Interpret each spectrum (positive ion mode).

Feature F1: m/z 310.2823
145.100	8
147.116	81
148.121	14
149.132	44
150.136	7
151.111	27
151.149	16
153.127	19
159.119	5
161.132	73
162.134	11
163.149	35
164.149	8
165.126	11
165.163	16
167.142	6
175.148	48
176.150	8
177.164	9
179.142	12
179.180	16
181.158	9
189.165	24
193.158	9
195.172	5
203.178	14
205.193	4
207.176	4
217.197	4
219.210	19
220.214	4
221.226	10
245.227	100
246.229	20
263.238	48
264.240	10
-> Best ion formula, uncertain: C20H37O2+. Class: Fatty Acyls. The selected precursor is its M+1 isotope peak. Estimated probability 0.89. RT 4.3 min.

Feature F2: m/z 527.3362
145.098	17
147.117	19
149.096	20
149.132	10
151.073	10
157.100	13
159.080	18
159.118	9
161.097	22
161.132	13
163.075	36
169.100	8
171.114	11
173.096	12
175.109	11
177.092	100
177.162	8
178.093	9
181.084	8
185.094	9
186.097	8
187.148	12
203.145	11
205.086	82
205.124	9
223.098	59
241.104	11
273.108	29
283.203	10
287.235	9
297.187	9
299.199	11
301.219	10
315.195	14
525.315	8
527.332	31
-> Best ion formula, uncertain: C32H47O6+. RT 4.7 min.

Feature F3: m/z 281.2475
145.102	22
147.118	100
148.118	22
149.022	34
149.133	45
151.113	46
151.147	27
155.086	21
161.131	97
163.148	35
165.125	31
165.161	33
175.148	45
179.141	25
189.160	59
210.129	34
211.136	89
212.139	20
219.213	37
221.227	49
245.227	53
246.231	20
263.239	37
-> Best ion formula, uncertain: C18H33O2+. May be an in-source fragment. Much of the strong signal is not assigned to this ion. RT 4.6 min.

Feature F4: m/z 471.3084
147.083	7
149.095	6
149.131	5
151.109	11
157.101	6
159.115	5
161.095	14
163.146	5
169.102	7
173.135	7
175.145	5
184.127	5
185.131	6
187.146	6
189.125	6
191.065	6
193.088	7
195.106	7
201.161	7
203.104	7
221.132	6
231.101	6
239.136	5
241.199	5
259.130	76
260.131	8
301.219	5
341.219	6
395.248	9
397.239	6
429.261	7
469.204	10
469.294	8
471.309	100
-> Best ion formula, uncertain: C27H44NaO5+. Estimated probability 0.61. RT 4.7 min.
Peak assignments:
149.095 C10H13O+
151.109 C8H16NaO+
161.095 C11H13O+
185.131 C14H17+
189.125 C11H18NaO+
203.104 C11H16NaO2+
221.132 C17H17+
231.101 C14H15O3+
259.130 C14H20NaO3+
429.261 C24H38NaO5+ loss of C3H6
471.309 C27H44NaO5+ precursor

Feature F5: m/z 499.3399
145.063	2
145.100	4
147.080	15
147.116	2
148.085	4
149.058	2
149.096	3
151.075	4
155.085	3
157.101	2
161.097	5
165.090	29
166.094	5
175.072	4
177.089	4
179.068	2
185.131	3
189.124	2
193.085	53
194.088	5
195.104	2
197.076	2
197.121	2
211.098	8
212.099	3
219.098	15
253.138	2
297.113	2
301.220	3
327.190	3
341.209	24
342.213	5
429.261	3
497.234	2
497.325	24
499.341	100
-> Fragments with one fitting formula: 151.075 C9H11O2+. RT 4.7 min.

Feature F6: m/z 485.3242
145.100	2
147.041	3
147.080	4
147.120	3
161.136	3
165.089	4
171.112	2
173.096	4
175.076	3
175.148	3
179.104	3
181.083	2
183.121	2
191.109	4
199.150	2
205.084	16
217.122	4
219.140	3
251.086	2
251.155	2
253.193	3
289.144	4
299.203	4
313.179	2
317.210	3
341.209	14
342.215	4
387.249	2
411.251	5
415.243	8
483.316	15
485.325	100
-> Ion formula C28H46NaO5+; adduct and structure open. Another ion of the same compound would help confirm this. RT 4.4 min.

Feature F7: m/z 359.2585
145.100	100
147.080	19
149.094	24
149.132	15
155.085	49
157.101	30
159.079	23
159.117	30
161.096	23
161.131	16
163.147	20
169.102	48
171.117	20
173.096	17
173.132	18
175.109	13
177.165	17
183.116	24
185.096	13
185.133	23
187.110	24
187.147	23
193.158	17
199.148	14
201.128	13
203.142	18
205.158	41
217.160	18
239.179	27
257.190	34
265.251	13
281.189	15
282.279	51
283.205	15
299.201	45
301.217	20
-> Best ion formula, uncertain: C23H35O3+. Estimated probability 0.67. RT 4.3 min.
Peak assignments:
147.080 C10H11O+
155.085 C12H11+
159.079 C11H11O+
161.096 C11H13O+ loss of C12H22O2
163.147 C12H19+ loss of C11H16O3
171.117 C13H15+ loss of C10H20O3
173.096 C12H13O+ loss of C11H22O2
173.132 C13H17+ loss of C10H18O3
183.116 C14H15+ loss of C9H20O3
185.096 C13H13O+ loss of C10H22O2
185.133 C14H17+ loss of C9H18O3
187.110 C13H15O+ loss of C10H20O2
187.147 C14H19+ loss of C9H16O3
193.158 C13H21O+ loss of C10H14O2
199.148 C15H19+ loss of C8H16O3
203.142 C14H19O+ loss of C9H16O2
205.158 C14H21O+ loss of C9H14O2
239.179 C18H23+ loss of C5H12O3
257.190 C18H25O+ loss of C5H10O2
281.189 C20H25O+ loss of C3H10O2
283.205 C20H27O+ loss of C3H8O2
299.201 C20H27O2+ loss of C3H8O

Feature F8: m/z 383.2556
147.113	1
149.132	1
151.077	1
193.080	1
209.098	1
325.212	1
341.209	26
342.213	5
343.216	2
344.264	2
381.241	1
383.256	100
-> C23H36NaO3+; most likely C23H36O3 as [M+Na]+. No structure assigned. Estimated probability 0.76. RT 4.5 min.
Peak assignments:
341.209 C20H30NaO3+ loss of C3H6
383.256 C23H36NaO3+ precursor

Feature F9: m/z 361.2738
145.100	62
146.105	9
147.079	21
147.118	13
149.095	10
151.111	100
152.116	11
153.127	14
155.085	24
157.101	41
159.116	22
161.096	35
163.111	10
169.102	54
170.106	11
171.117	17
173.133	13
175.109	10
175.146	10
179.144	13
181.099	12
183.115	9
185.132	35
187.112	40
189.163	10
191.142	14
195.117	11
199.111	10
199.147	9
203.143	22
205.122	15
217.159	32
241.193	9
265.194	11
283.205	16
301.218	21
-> A weak lead: FA 20:5;O ester of isopropanol, C23H36O3, [M+H]+. Estimated probability 0.50. RT 4.5 min.
Peak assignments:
147.079 C10H11O+
149.095 C10H13O+
151.111 C10H15O+
153.127 C10H17O+
155.085 C12H11+
161.096 C11H13O+
163.111 C11H15O+ loss of C12H22O2
169.102 C13H13+ loss of C10H24O3
171.117 C13H15+ loss of C10H22O3
173.133 C13H17+ loss of C10H20O3
183.115 C14H15+ loss of C9H22O3
185.132 C14H17+ loss of C9H20O3
187.112 C13H15O+ loss of C10H22O2
189.163 C14H21+ loss of C9H16O3
191.142 C13H19O+ loss of C10H18O2
195.117 C15H15+ loss of C8H22O3
199.147 C15H19+ loss of C8H18O3
203.143 C14H19O+ loss of C9H18O2
205.122 C13H17O2+ loss of C10H20O
217.159 C15H21O+ loss of C8H16O2
265.194 C20H25+ loss of C3H12O3
283.205 C20H27O+ loss of C3H10O2

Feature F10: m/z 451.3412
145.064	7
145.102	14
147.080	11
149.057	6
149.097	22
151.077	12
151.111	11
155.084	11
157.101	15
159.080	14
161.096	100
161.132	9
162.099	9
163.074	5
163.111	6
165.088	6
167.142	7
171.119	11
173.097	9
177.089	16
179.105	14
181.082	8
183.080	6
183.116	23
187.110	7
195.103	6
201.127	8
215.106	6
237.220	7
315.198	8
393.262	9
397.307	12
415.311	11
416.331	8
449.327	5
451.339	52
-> Best ion formula, uncertain: C27H47O5+. Estimated probability 0.82. RT 4.5 min.
Peak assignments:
145.064 C10H9O+
147.080 C10H11O+
151.111 C10H15O+
155.084 C12H11+
159.080 C11H11O+
161.096 C11H13O+
163.111 C11H15O+
167.142 C11H19O+
183.080 C13H11O+
183.116 C14H15+
201.127 C14H17O+
215.106 C14H15O2+
237.220 C16H29O+
393.262 C23H37O5+ loss of C4H10
397.307 C27H41O2+ loss of 3 H2O
451.339 C27H47O5+ precursor

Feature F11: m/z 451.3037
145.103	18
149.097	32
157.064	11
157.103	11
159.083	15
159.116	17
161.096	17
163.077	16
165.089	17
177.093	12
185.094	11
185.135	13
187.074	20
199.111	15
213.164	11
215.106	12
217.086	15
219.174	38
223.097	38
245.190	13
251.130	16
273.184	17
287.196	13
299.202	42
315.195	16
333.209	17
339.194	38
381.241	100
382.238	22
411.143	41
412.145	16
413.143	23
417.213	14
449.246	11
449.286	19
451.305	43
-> Best ion formula, uncertain: C24H44NaO6+. This scan alone may not settle the call. RT 4.4 min.

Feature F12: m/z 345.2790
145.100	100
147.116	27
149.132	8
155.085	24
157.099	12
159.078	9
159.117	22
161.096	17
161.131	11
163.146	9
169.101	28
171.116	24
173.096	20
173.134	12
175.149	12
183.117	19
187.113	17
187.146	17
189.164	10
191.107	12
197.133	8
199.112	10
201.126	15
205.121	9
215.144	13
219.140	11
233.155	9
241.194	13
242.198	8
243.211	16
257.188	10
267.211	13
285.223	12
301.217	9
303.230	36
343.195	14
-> A weak lead: FA 20:5 ester of isopropanol, C23H36O2, [M+H]+. Estimated probability 0.53. RT 4.3 min.
Peak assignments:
147.116 C11H15+ loss of C12H22O2
155.085 C12H11+ loss of C11H26O2
161.096 C11H13O+ loss of C12H24O
169.101 C13H13+ loss of C10H24O2
171.116 C13H15+ loss of C10H22O2
173.096 C12H13O+ loss of C11H24O
189.164 C14H21+ loss of C9H16O2
191.107 C12H15O2+ loss of C11H22
201.126 C14H17O+ loss of C9H20O
205.121 C13H17O2+ loss of C10H20
241.194 C18H25+ loss of C5H12O2
243.211 C18H27+ loss of C5H10O2
257.188 C18H25O+ loss of C5H12O
301.217 C20H29O2+ loss of C3H8
303.230 C20H31O2+ loss of C3H6

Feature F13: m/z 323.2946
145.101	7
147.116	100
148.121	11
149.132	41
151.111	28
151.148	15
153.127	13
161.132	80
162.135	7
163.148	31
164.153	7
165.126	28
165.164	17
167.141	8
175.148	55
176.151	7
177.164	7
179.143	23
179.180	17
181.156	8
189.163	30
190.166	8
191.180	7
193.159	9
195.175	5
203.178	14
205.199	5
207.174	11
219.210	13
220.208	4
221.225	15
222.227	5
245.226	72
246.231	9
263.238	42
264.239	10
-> A weak lead: FA 18:2 ester of isopropanol, C21H38O2, [M+H]+. Estimated probability 0.63. RT 4.6 min.
Peak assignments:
147.116 C11H15+ loss of C10H24O2
151.111 C10H15O+ loss of C11H24O
151.148 C11H19+ loss of C10H20O2
153.127 C10H17O+ loss of C11H22O
163.148 C12H19+ loss of C9H20O2
165.126 C11H17O+ loss of C10H22O
175.148 C13H19+ loss of C8H20O2
177.164 C13H21+ loss of C8H18O2
179.143 C12H19O+ loss of C9H20O
191.180 C14H23+ loss of C7H16O2
207.174 C14H23O+ loss of C7H16O
219.210 C16H27+ loss of C5H12O2
221.225 C16H29+ loss of C5H10O2
245.226 C18H29+ loss of C3H10O2

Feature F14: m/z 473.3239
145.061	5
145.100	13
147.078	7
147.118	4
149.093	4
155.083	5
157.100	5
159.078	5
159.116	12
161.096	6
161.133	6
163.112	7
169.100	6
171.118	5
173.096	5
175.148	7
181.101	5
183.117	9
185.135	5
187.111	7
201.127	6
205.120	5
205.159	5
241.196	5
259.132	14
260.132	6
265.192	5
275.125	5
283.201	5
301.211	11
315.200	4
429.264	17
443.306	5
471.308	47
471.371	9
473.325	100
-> Best ion formula, uncertain: C27H46NaO5+. RT 4.6 min.

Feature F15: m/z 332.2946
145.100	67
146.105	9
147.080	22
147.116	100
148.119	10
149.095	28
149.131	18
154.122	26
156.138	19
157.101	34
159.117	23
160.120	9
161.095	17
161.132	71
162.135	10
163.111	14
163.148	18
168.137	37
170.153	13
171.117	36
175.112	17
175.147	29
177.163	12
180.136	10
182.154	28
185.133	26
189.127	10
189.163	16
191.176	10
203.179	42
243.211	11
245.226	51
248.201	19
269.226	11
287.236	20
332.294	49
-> A weak lead: FA 20:4 amide of dimethylamine, C22H37NO, [M+H]+. Estimated probability 0.59. RT 4.6 min.
Peak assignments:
147.080 C10H11O+ loss of C12H27N
147.116 C11H15+ loss of C11H23NO
149.095 C10H13O+ loss of C12H25N
154.122 C9H16NO+ loss of C13H22
156.138 C9H18NO+ loss of C13H20
161.095 C11H13O+ loss of C11H25N
163.111 C11H15O+ loss of C11H23N
163.148 C12H19+ loss of C10H19NO
168.137 C10H18NO+ loss of C12H20
170.153 C10H20NO+ loss of C12H18
171.117 C13H15+ loss of C9H23NO
175.147 C13H19+ loss of C9H19NO
177.163 C13H21+ loss of C9H17NO
182.154 C11H20NO+ loss of C11H18
189.127 C13H17O+ loss of C9H21N
189.163 C14H21+ loss of C8H17NO
203.179 C15H23+ loss of C7H15NO
243.211 C18H27+ loss of C4H11NO
245.226 C18H29+ loss of C4H9NO
248.201 C16H26NO+ loss of C6H12
269.226 C20H29+ loss of C2H9NO
287.236 C20H31O+ loss of C2H7N
332.294 C22H38NO+ precursor

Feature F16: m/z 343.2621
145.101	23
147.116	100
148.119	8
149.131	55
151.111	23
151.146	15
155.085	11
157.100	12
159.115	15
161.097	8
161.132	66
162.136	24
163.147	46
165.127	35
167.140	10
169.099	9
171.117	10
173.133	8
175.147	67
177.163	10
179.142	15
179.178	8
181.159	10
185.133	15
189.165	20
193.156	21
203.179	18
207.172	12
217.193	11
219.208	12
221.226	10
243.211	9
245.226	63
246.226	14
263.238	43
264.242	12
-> Best ion formula, uncertain: C23H35O2+. Another ion of the same compound would help confirm this. Estimated probability 0.74. RT 4.6 min.
Peak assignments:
147.116 C11H15+ loss of C12H20O2
151.111 C10H15O+ loss of C13H20O
155.085 C12H11+ loss of C11H24O2
163.147 C12H19+ loss of C11H16O2
165.127 C11H17O+ loss of C12H18O
171.117 C13H15+ loss of C10H20O2
175.147 C13H19+ loss of C10H16O2
177.163 C13H21+ loss of C10H14O2
179.142 C12H19O+ loss of C11H16O
179.178 C13H23+ loss of C10H12O2
181.159 C12H21O+ loss of C11H14O
185.133 C14H17+ loss of C9H18O2
203.179 C15H23+ loss of C8H12O2
221.226 C16H29+ loss of C7H6O2
243.211 C18H27+ loss of C5H8O2
245.226 C18H29+ loss of C5H6O2

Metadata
Instrument: maXis
Study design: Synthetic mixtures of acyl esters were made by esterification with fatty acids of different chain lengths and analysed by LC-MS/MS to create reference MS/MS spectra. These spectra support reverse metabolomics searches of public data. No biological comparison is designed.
This injection: material: synthetic acyl ester mixture with fatty acid C20:4; method: LC-MS/MS, maXis Q-ToF, positive mode; run type: standard
Data set: Synthetic mixtures of acyl esters
Repository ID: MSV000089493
